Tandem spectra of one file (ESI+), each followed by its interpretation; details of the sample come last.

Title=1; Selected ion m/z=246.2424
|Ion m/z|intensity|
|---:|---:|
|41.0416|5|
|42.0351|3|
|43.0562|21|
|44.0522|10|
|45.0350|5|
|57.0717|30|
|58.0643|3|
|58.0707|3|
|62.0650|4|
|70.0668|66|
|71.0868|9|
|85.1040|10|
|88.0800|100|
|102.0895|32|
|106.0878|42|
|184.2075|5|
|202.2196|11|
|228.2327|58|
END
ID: Losses from the precursor: H2O to 228.2327. Fragments with one fitting formula: 71.0868 C5H11+. It comes off at 38 s.

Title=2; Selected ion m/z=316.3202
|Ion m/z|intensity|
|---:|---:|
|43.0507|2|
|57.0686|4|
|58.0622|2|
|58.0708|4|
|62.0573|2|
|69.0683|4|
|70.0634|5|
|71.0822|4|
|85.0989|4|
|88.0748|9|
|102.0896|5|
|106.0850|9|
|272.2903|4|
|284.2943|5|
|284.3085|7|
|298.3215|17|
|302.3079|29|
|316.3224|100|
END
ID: Tentative composition C19H42NO2+. A better scan would help confirm this. It comes off at 39 s.

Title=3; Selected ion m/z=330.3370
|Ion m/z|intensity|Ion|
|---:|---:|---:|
|43.0544|1|C3H7+|
|44.0494|1||
|57.0707|1|C4H9+|
|70.0634|3||
|71.0857|1|C5H11+|
|85.1002|1|C6H13+|
|88.0748|7||
|102.0896|3||
|106.0865|6||
|286.3070|1||
|312.3337|7||
|330.3351|100|precursor|
END
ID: Composition C20H44NO2+; not identified further. Estimated probability 1.00. It comes off at 39 s.

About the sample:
Organism or sample type: Homo sapiens
MS platform: ABI Sciex 6600 TripleTOF
Study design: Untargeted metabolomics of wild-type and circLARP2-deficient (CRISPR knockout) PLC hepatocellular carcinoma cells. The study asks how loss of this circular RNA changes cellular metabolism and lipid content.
Material: Cultured cells
Strain: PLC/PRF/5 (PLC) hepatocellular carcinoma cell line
Genotype: wild type
Run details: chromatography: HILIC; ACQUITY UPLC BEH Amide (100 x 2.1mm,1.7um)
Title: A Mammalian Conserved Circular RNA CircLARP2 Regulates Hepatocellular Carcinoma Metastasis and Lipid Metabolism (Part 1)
